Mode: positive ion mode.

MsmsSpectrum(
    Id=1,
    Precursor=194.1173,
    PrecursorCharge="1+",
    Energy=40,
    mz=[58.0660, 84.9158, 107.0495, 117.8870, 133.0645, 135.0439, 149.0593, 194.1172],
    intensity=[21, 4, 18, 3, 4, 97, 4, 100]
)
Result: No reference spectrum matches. Formula: undetermined. Mass differences fit C3H9N to 135.0439. By mass alone: 58.0660 C3H8N+. Retention 9.3 min.

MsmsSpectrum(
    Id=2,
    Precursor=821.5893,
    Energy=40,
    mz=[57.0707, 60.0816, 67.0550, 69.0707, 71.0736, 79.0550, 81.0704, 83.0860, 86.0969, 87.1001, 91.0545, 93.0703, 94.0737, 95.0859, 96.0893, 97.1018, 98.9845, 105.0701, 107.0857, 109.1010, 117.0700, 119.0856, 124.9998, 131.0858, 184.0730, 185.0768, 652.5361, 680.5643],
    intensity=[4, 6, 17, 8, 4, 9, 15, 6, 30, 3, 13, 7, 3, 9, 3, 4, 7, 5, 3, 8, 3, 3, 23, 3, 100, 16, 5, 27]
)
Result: Ion formula probably C45H87KN2O6P+. Another ion of the same compound would help confirm this. Estimated probability 0.53. Retention 9.3 min.

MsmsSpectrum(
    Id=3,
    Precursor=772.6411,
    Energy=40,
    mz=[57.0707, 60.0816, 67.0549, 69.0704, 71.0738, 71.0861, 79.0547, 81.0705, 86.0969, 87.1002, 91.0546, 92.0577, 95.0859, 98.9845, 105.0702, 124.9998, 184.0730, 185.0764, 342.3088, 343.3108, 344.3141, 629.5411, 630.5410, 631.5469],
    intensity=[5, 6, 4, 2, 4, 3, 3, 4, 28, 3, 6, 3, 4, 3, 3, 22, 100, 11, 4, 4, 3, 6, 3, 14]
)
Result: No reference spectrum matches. Formula: undetermined. By mass alone: 91.0546 C7H7+, 86.0969 C5H12N+, 60.0816 C3H10N+. The spectrum may be mixed. Retention 9.7 min.

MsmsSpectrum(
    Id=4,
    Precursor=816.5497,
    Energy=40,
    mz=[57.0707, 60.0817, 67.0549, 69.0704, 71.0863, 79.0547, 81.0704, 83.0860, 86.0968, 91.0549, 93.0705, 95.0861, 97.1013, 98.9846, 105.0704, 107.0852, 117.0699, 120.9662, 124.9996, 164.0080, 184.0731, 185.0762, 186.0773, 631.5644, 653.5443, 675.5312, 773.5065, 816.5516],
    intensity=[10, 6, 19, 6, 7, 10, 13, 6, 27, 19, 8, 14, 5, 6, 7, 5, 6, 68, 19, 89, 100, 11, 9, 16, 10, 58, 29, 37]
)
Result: Main product ions: 164.0080 C2H8NNaO4P+, 91.0549 C7H7+, 86.0968 C5H12N+, 67.0549 C5H7+. Ion formula probably C45H80NNaO8P+. Estimated probability 0.52. Retention 9.9 min.

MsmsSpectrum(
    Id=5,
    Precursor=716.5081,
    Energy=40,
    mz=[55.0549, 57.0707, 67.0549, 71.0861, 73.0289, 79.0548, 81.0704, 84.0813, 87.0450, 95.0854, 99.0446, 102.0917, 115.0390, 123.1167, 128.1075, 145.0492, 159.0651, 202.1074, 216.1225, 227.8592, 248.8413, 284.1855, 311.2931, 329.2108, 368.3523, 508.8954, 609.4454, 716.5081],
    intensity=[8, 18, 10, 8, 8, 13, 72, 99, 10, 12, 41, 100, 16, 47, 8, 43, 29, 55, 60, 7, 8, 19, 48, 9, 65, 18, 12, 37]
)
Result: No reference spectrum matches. Formula: undetermined. By mass alone: 123.1167 C9H15+, 115.0390 C5H7O3+, 99.0446 C5H7O2+, 95.0854 C7H11+, 84.0813 C5H10N+, 81.0704 C6H9+, 79.0548 C6H7+, 57.0707 C4H9+. Often a marker: 84.0813 (lysine or pipecolate immonium); isomers are possible. Retention 10.1 min.

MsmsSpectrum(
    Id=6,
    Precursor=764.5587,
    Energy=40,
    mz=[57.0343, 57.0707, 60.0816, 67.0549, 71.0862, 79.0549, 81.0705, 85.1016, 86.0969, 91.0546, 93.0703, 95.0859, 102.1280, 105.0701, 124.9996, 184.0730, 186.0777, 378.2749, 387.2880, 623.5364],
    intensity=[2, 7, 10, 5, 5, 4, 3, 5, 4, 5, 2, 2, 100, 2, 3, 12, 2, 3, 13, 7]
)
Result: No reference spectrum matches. Formula: undetermined. By mass alone: 102.1280 C6H16N+, 85.1016 C6H13+, 60.0816 C3H10N+, 57.0707 C4H9+. The spectrum may be mixed. Retention 9.4 min.

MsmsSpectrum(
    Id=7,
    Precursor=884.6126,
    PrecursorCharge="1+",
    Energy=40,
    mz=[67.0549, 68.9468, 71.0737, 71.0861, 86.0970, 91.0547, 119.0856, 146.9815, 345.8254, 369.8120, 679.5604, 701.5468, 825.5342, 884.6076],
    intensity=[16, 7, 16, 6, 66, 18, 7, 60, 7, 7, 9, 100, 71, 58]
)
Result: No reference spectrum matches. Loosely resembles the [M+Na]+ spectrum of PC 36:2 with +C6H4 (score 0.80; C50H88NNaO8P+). Formula: undetermined. By mass alone: 119.0856 C9H11+, 91.0547 C7H7+, 86.0970 C5H12N+, 71.0861 C5H11+, 67.0549 C5H7+. Often a marker: 91.0547 (benzyl or tropylium), 86.0970 (leucine or isoleucine immonium); isomers are possible. Retention 10.1 min.

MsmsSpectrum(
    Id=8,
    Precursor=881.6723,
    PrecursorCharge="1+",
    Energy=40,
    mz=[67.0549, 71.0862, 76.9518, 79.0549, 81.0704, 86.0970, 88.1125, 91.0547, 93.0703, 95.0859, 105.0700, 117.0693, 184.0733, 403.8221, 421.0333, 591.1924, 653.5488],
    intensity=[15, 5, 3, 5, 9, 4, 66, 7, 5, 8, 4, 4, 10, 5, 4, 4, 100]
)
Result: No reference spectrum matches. Formula: undetermined. By mass alone: 95.0859 C7H11+, 93.0703 C7H9+, 91.0547 C7H7+, 88.1125 C5H14N+, 81.0704 C6H9+, 79.0549 C6H7+, 71.0862 C5H11+, 67.0549 C5H7+. Retention 9.9 min.

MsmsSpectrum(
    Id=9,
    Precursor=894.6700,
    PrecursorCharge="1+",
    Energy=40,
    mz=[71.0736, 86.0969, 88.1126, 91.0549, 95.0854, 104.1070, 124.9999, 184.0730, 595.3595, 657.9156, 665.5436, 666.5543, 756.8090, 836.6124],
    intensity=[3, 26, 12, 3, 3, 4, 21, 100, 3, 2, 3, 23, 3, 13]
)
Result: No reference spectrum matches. Formula: undetermined. By mass alone: 88.1126 C5H14N+, 86.0969 C5H12N+. Retention 10.5 min.

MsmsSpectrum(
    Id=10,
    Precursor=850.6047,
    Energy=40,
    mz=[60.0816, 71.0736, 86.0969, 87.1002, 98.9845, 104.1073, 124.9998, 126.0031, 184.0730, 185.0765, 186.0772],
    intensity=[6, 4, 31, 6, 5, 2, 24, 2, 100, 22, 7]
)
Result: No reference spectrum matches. Formula: undetermined. By mass alone: 86.0969 C5H12N+, 60.0816 C3H10N+. Retention 9.8 min.

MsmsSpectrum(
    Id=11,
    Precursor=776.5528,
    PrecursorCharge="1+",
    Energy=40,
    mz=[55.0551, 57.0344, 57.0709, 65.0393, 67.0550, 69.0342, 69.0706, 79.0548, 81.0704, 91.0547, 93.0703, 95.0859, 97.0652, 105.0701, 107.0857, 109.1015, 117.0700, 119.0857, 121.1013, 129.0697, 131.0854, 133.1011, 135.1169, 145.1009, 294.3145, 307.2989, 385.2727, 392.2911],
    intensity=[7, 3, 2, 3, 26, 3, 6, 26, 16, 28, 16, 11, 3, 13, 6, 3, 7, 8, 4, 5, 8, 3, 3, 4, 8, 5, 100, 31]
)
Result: Ion formula probably C45H79NO7P+. Estimated probability 0.85. Retention 10.3 min.

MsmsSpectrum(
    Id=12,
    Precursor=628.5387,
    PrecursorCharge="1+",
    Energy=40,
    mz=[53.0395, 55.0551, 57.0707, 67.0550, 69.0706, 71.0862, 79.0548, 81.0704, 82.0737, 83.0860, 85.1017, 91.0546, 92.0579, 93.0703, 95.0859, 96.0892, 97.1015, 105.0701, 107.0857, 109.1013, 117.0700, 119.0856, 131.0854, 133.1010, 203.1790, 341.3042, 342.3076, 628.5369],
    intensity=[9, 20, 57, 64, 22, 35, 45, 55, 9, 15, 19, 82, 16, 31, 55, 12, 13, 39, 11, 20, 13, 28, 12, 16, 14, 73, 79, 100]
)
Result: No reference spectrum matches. Formula: undetermined. By mass alone: 105.0701 C8H9+, 95.0859 C7H11+, 91.0546 C7H7+, 81.0704 C6H9+, 79.0548 C6H7+, 71.0862 C5H11+, 67.0550 C5H7+, 57.0707 C4H9+. Often a marker: 91.0546 (benzyl or tropylium); isomers are possible. Retention 9.8 min.

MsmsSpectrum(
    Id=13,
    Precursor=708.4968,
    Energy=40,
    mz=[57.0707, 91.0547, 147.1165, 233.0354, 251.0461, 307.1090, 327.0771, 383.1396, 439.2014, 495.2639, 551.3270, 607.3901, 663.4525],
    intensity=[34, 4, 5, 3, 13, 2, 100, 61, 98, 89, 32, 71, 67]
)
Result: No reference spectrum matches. Formula: undetermined. By mass alone: 147.1165 C11H15+, 57.0707 C4H9+. The spectrum may be mixed. Retention 9.6 min.

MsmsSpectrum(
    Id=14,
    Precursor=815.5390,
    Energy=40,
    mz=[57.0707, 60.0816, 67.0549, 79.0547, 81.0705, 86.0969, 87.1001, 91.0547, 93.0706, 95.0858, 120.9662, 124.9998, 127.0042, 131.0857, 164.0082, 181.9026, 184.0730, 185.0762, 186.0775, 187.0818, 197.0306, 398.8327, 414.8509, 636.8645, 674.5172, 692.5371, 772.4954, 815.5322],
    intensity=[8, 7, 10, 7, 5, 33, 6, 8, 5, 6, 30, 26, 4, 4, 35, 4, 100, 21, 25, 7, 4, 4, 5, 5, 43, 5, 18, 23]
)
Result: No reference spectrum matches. Formula: undetermined. By mass alone: 95.0858 C7H11+, 91.0547 C7H7+, 86.0969 C5H12N+, 81.0705 C6H9+, 79.0547 C6H7+, 67.0549 C5H7+, 60.0816 C3H10N+, 57.0707 C4H9+. Retention 9.4 min.

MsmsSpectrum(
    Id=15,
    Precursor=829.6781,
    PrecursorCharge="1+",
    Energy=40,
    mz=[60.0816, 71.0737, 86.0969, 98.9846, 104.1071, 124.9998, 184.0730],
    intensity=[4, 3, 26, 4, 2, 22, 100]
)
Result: Assigned ions: 184.0730 C5H15NO4P+, 86.0969 C5H12N+. Ion formula probably C47H94N2O7P+. Estimated probability 0.64. Retention 10.3 min.

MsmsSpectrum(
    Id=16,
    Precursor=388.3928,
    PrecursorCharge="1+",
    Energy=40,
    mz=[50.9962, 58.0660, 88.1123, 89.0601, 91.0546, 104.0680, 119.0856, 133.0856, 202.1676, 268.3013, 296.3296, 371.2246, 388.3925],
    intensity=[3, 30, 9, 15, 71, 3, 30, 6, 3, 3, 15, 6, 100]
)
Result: Fragments: 268.3013 C18H38N+, 119.0856 C9H11+, 91.0546 C7H7+, 88.1123 C5H14N+, 58.0660 C3H8N+. [M]+ of C27H50N; probably N-Benzyldimethylstearyl ammonium, CCCCCCCCCCCCCCCCCC[N+](C)(C)Cc1ccccc1 or a near isomer. Estimated probability 0.80. Retention 9.4 min.
Structure candidates for C27H50N [M]+, most likely first: N-Benzyldimethylstearyl ammonium, CCCCCCCCCCCCCCCCCC[N+](C)(C)Cc1ccccc1 80%; hexadecyl-dimethyl-(1-phenylpropan-2-yl)azanium, CCCCCCCCCCCCCCCC[N+](C)(C)C(C)Cc1ccccc1 12%; none of these 8%

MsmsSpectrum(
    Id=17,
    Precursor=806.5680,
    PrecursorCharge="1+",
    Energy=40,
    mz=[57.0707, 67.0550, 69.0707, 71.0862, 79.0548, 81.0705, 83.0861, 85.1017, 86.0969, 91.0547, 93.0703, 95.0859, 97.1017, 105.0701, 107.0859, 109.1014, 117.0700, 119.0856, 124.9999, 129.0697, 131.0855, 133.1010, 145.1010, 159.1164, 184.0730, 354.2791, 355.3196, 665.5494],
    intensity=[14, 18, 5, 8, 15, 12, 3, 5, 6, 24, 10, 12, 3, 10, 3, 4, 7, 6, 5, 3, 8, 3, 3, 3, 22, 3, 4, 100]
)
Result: Assigned ions: 184.0730 C5H15NO4P+, 91.0547 C7H7+, 67.0550 C5H7+. Ion formula C46H81NO8P+; adduct and structure open. Estimated probability 0.99. Retention 10.5 min.

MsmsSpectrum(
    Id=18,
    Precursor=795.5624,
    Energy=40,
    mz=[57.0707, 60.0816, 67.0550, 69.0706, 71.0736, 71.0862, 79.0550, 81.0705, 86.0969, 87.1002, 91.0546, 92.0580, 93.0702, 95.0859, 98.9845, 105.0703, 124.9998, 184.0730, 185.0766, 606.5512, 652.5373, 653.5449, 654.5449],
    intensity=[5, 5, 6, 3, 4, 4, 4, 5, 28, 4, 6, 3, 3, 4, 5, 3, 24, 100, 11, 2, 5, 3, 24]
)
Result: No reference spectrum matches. Formula: undetermined. Mass differences fit C2H8NO4P to 654.5449. By mass alone: 91.0546 C7H7+, 86.0969 C5H12N+, 67.0550 C5H7+, 60.0816 C3H10N+. Retention 9.4 min.

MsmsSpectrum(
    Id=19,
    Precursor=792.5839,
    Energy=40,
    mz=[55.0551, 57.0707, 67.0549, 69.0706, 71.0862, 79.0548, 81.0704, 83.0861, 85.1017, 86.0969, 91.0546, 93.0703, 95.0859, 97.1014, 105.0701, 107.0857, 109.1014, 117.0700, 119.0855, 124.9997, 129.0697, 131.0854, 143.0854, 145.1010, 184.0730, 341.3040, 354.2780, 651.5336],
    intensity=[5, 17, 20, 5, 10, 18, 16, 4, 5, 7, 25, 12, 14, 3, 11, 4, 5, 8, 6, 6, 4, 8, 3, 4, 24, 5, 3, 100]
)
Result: Peaks explained: 184.0730 C5H15NO4P+, 91.0546 C7H7+, 81.0704 C6H9+, 79.0548 C6H7+, 67.0549 C5H7+, 57.0707 C4H9+. Tentatively the lipid PC O-38:6 (C46H82NO7P, [M+H]+). Estimated probability 0.68. The spectrum may be mixed. Retention 9.7 min.

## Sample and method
Sample origin: Mus musculus
Instrument: Thermo Q Exactive Plus Orbitrap
Sample metadata: method: positive ion mode, reversed phase C18; genotype: Fgf21 floxed control (wild type); time: 3 days post-surgery; material: heart; treatment: sham surgery (control); surgery: Sham
Project: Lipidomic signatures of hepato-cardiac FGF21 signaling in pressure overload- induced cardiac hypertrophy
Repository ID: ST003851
